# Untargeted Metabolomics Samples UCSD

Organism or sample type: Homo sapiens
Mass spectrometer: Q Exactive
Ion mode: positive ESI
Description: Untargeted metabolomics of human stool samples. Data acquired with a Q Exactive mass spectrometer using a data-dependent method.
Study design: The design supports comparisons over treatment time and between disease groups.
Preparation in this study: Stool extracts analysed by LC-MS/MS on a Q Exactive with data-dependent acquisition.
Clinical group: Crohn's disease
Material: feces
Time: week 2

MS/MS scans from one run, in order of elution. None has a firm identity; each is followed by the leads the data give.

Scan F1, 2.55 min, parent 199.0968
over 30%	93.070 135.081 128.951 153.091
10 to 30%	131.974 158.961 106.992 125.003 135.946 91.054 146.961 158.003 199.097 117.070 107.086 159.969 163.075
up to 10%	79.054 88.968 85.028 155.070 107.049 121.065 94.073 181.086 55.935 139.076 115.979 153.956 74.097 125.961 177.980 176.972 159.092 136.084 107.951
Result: Likely formula C10H14O4 ([M+H]+, ion C10H15O4+).
Peak formulas, by exact mass: 79.054 C6H7+; 85.028 C4H5O2+; 91.054 C7H7+; 93.070 C7H9+; 107.049 C7H7O+ (loss of C3H8O3); 107.086 C8H11+ (loss of C2H4O4); 117.070 C9H9+ (loss of CH6O4); 121.065 C8H9O+ (loss of C2H6O3); 135.081 C9H11O+ (loss of CH2O2 + H2O); 139.076 C8H11O2+ (loss of C2H4O2); 153.091 C9H13O2+ (loss of CH2O2); 155.070 C8H11O3+ (loss of C2H4O); 163.075 C10H11O2+ (loss of 2 H2O); 181.086 C10H13O3+ (loss of H2O); 199.097 C10H15O4+ (precursor)

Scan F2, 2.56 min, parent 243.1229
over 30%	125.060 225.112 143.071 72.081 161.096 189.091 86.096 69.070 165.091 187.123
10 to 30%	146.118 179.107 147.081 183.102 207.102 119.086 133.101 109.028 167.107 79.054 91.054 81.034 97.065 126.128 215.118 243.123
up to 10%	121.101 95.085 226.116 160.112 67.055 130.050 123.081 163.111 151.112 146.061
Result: Precursor loses H2O to 225.112, 3 H2O to 189.091, C2H4O2 to 183.102, CH2O2 + H2O to 179.107. Small ions: 165.091 C10H13O2+, 163.111 C11H15O+, 160.112 C11H14N+, 151.112 C10H15O+, 143.071 C7H11O3+, 133.101 C10H13+, 125.060 C7H9O2+, 123.081 C8H11O+, 121.101 C9H13+, 119.086 C9H11+, 109.028 C6H5O2+, 97.065 C6H9O+, 95.085 C7H11+, 91.054 C7H7+, 86.096 C5H12N+, 81.034 C5H5O+, 79.054 C6H7+, 72.081 C4H10N+, 69.070 C5H9+, 67.055 C5H7+. Possible markers: 91.054 (benzyl or tropylium), 86.096 (leucine or isoleucine immonium).

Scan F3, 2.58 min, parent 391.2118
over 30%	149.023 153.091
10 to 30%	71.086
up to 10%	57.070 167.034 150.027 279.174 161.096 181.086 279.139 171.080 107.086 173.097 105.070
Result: Likely formula C22H30O6 ([M+H]+, ion C22H31O6+).
Peak formulas, by exact mass: 57.070 C4H9+; 71.086 C5H11+; 105.070 C8H9+; 107.086 C8H11+; 149.023 C8H5O3+; 153.091 C9H13O2+; 161.096 C11H13O+; 167.034 C8H7O4+; 171.080 C12H11O+; 173.097 C12H13O+; 181.086 C10H13O3+; 279.139 C19H19O2+; 279.174 C20H23O+

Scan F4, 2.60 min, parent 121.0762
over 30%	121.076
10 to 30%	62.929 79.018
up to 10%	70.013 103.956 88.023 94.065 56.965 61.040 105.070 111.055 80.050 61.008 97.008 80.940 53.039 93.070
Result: Likely formula C7H8N2 ([M+H]+, ion C7H9N2+).

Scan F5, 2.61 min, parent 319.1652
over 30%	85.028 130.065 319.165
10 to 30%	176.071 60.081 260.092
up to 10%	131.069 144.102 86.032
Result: [M+H]+ of C17H22N2O4, probably C[N+](C)(C)CC(CC(=O)[O-])OC(=O)Cc1c[nH]c2ccccc12.
Peak formulas, by exact mass: 60.081 C3H10N+ protonated trimethylamine; 85.028 C4H5O2+ acylcarnitine marker; 130.065 C9H8N+ indolylmethyl (quinolinium); 144.102 C7H14NO2+ from *C(CC(=O)[O-])C[N+](C)(C)C; 176.071 C10H10NO2+ from *OC(=O)Cc1c[nH]c2ccccc12; 260.092 C14H14NO4+ (loss of C3H9N); 319.165 C17H23N2O4+ (precursor)
Chance of each structure for C17H22N2O4 [M+H]+: C[N+](C)(C)CC(CC(=O)[O-])OC(=O)Cc1c[nH]c2ccccc12: 72%; not listed: 28%

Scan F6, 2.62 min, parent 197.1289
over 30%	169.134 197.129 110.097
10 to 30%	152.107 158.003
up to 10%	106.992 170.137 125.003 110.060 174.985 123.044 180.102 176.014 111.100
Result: Best ion formula, uncertain: C10H17N2O2+.
Peak formulas, by exact mass: 110.060 C6H8NO+ (loss of C4H9NO); 110.097 C7H12N+ (loss of C3H5NO2); 123.044 C7H7O2+ (loss of C3H10N2); 152.107 C9H14NO+ (loss of CH3NO); 169.134 C9H17N2O+ (loss of CO); 180.102 C10H14NO2+ (loss of NH3); 197.129 C10H17N2O2+ (precursor)

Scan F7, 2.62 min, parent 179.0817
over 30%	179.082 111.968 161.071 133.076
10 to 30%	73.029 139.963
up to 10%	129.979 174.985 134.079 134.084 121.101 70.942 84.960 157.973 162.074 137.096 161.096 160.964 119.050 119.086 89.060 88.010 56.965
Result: Best ion formula, uncertain: C9H11N2O2+.
Peak formulas, by exact mass: 73.029 C3H5O2+; 119.050 C8H7O+ (loss of CH4N2O); 133.076 C8H9N2+ (loss of CH2O2); 134.084 C8H10N2+•; 161.071 C9H9N2O+ (loss of H2O); 179.082 C9H11N2O2+ (precursor)

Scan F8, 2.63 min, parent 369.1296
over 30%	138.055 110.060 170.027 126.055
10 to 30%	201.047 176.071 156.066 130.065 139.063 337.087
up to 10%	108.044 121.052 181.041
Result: Small ions: 156.066 C7H10NO3+, 138.055 C7H8NO2+, 130.065 C9H8N+, 126.055 C6H8NO2+, 110.060 C6H8NO+, 108.044 C6H6NO+. Possible markers: 130.065 (indole methylene).
